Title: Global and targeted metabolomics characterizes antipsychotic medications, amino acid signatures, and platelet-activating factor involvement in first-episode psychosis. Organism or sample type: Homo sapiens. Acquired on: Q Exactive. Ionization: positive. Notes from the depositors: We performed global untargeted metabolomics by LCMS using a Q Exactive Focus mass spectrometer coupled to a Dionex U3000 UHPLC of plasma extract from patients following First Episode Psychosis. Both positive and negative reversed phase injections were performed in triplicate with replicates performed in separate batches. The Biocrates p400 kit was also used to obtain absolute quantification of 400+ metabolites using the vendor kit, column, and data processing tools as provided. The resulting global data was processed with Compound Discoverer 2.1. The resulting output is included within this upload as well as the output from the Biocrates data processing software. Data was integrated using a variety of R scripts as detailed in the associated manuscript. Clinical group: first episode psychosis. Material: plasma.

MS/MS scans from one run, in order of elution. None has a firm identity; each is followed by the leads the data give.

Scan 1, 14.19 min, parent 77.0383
50.0155 62 C4H2+•
51.0234 100 C4H3+ loss of C2H2
53.0025 5
53.0390 8
71.8612 6
77.0385 13 C6H5+ precursor
-> Tentative composition C6H5+.

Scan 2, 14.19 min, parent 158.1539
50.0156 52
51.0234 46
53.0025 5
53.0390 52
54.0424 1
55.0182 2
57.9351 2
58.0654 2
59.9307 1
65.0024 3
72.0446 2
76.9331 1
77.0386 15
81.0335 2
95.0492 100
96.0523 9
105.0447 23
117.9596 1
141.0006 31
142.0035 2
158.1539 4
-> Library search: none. No confident formula.

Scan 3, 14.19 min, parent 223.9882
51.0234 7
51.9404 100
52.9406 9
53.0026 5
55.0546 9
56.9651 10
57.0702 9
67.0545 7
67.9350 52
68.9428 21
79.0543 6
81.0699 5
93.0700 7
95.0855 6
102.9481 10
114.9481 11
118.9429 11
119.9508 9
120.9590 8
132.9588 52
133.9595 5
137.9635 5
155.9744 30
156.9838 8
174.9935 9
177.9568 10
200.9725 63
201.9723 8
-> Likely inorganic or metal-containing ion.

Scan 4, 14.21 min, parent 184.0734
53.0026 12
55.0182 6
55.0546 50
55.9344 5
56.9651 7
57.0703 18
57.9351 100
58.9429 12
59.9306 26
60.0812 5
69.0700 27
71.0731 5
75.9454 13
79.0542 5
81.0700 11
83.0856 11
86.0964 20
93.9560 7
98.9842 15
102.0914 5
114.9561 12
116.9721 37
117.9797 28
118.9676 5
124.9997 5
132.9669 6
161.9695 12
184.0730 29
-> Ion formula C5H15NO4P+; adduct and structure open. This scan alone may not settle the call.

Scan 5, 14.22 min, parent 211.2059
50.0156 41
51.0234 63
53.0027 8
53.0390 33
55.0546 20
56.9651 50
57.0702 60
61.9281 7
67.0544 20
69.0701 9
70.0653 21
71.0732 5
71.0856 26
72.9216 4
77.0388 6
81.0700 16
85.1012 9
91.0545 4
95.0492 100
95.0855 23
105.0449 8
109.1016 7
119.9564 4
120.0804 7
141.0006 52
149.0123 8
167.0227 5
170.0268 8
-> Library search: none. No confident formula. By mass alone: 109.1016 C8H13+, 95.0855 C7H11+, 85.1012 C6H13+, 81.0700 C6H9+, 71.0856 C5H11+, 69.0701 C5H9+, 67.0544 C5H7+, 57.0702 C4H9+, 55.0546 C4H7+, 53.0390 C4H5+.

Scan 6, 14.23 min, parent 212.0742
50.0156 52 C4H2+•
51.0234 72 C4H3+ loss of C6H11NO2S
53.0027 5 C3HO+ loss of C7H13NOS
53.0391 47 C4H5+ loss of C6H9NO2S
55.0183 5 C3H3O+ loss of C7H11NOS
55.0546 23 C4H7+ loss of C6H7NO2S
56.9652 82
57.0702 50 C4H9+ loss of C6H5NO2S
61.9281 9
67.0544 8 C5H7+ loss of C5H7NO2S
69.0700 12 C5H9+ loss of C5H5NO2S
70.0652 27 C4H8N+ loss of C6H6O2S
71.0856 24 C5H11+ loss of C5H3NO2S
77.0386 5 C6H5+ loss of C4H9NO2S
81.0700 11 C6H9+ loss of C4H5NO2S
85.1011 7
91.0545 6 C7H7+ loss of C3H7NO2S
95.0493 100 C6H7O+ loss of C4H7NOS
95.0856 12 C7H11+ loss of C3H3NO2S
105.0451 20
120.9646 7
141.0008 57 C6H5O2S+ loss of C4H9N
149.0121 14
167.0221 8
170.0272 7 C7H8NO2S+ loss of C3H6
212.0745 23 C10H14NO2S+ precursor
-> Tentative composition C10H14NO2S+.
Candidates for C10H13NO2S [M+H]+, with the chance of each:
  1-(benzenesulfonyl)pyrrolidine, O=S(=O)(c1ccccc1)N1CCCC1, p=44%
  none of these, p=56%

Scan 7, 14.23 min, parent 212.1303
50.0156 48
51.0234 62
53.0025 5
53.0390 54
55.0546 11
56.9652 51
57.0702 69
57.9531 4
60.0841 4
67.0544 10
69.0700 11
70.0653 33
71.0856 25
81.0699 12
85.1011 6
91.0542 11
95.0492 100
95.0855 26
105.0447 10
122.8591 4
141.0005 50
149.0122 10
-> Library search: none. No confident formula. By mass alone: 70.0653 C4H8N+, 69.0700 C5H9+, 57.0702 C4H9+, 55.0546 C4H7+, 53.0390 C4H5+, 51.0234 C4H3+. Often a marker: 70.0653 (proline immonium); isomers are possible.

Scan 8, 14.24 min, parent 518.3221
55.0547 4 C4H7+
56.0499 6 C3H6N+
57.0338 6 C3H5O+
57.0702 17 C4H9+
67.0543 4 C5H7+
71.0730 27
86.0964 57 C5H12N+
104.1072 9 C5H14NO+
142.9171 4
146.9818 100 C2H5NaO4P+
214.0249 4
214.0475 4
313.2744 40 C19H37O3+
314.2748 5
459.2480 8 C21H41NaO7P+ loss of C3H9N
518.3220 53 C24H50NNaO7P+ precursor
-> Probably LPC 16:0, C24H50NO7P, as [M+Na]+.

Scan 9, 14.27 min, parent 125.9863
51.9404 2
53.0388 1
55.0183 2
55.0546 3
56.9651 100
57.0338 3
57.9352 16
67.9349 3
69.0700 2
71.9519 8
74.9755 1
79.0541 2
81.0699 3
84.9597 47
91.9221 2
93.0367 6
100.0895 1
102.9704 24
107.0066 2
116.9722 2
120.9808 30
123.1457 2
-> Likely inorganic or metal-containing ion.

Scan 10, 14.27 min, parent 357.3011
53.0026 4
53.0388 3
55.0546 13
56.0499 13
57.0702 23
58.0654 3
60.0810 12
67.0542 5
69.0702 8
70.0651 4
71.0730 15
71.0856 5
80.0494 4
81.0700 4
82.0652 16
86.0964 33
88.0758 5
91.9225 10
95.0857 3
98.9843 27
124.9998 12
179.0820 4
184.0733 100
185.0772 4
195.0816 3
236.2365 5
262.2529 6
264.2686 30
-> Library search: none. No confident formula. By mass alone: 88.0758 C4H10NO+, 86.0964 C5H12N+, 82.0652 C5H8N+, 69.0702 C5H9+, 60.0810 C3H10N+, 57.0702 C4H9+, 56.0499 C3H6N+, 55.0546 C4H7+.

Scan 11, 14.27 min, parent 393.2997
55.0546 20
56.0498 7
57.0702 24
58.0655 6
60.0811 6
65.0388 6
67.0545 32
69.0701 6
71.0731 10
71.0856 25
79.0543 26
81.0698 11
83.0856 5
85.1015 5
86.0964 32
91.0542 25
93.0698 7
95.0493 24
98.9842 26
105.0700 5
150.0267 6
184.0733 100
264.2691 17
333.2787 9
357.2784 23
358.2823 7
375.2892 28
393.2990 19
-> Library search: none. No confident formula. Mass differences fit H2O to 375.2892, 2 H2O to 357.2784. By mass alone: 105.0700 C8H9+, 95.0493 C6H7O+, 93.0698 C7H9+, 91.0542 C7H7+, 86.0964 C5H12N+, 85.1015 C6H13+, 83.0856 C6H11+, 81.0698 C6H9+, 79.0543 C6H7+, 71.0856 C5H11+, 69.0701 C5H9+, 67.0545 C5H7+, 65.0388 C5H5+, 60.0811 C3H10N+, 58.0655 C3H8N+, 57.0702 C4H9+, 56.0498 C3H6N+, 55.0546 C4H7+. Often a marker: 91.0542 (benzyl or tropylium); isomers are possible.

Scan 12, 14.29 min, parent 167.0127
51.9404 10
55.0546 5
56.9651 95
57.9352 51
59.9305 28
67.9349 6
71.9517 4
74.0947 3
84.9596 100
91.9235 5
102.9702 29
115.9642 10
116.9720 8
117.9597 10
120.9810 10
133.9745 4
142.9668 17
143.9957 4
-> Likely inorganic or metal-containing ion.

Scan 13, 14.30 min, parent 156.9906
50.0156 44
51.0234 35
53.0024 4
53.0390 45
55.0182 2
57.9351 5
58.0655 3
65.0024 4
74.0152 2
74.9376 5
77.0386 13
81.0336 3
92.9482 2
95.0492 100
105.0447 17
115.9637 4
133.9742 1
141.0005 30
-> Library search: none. No confident formula.

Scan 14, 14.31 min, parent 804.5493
56.0498 5 C3H6N+
57.0702 12 C4H9+
60.0811 7 C3H10N+
67.0544 14 C5H7+
69.0699 1
71.0731 20
71.0855 4
79.0543 7 C6H7+
81.0699 9 C6H9+
86.0964 100 C5H12N+
87.0997 4
91.0542 13 C7H7+
93.0699 5 C7H9+
95.0491 3
95.0855 7 C7H11+
98.9842 5 H4O4P+
104.1070 3
105.0700 6 C8H9+
107.0490 1
124.9999 24 C2H6O4P+
146.9817 11
184.0734 61 C5H15NO4P+
185.0764 3
621.4835 13 C34H70O7P+ loss of C12H9NO
622.4872 5
745.4783 11 C43H70O8P+ loss of C3H9N
746.4799 3
804.5503 37 C46H79NO8P+ precursor
-> C46H79NO8P+; most likely C46H78NO8P as [M+H]+. No structure assigned. This scan alone may not settle the call.

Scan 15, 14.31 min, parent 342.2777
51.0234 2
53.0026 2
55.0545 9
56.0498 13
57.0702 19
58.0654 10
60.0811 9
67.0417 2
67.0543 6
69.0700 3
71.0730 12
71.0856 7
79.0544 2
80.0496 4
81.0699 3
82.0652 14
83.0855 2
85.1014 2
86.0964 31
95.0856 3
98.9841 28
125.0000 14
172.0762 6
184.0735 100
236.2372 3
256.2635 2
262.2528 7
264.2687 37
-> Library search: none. No confident formula. By mass alone: 86.0964 C5H12N+, 82.0652 C5H8N+, 71.0856 C5H11+, 67.0543 C5H7+, 60.0811 C3H10N+, 58.0654 C3H8N+, 57.0702 C4H9+, 56.0498 C3H6N+, 55.0545 C4H7+.

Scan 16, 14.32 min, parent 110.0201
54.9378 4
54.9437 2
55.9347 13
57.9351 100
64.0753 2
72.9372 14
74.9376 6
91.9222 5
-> Likely inorganic or metal-containing ion.

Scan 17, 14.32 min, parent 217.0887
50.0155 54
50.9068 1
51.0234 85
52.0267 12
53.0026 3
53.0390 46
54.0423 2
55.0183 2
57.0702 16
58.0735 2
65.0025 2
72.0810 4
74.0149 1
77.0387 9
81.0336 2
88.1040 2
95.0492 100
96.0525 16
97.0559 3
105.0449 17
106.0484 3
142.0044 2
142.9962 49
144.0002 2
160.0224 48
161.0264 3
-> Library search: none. Formula candidates: C10H17O3S+ (60% of fragment height). By mass alone: 95.0492 C6H7O+, 57.0702 C4H9+, 53.0390 C4H5+, 51.0234 C4H3+.

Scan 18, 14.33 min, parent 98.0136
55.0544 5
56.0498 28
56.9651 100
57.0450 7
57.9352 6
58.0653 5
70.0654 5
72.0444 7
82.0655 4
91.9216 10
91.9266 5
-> Likely inorganic or metal-containing ion. This scan alone may not settle the call.

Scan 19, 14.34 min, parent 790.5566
60.0811 12 C3H10N+
71.0729 6
86.0964 47 C5H12N+
87.0999 3
98.9842 5 H4O4P+
104.1070 3
124.9999 31 C2H6O4P+
184.0734 100 C5H15NO4P+
185.0769 6
-> Tentatively the lipid PC 34:2;O2 (C42H80NO10P, [M+H]+).
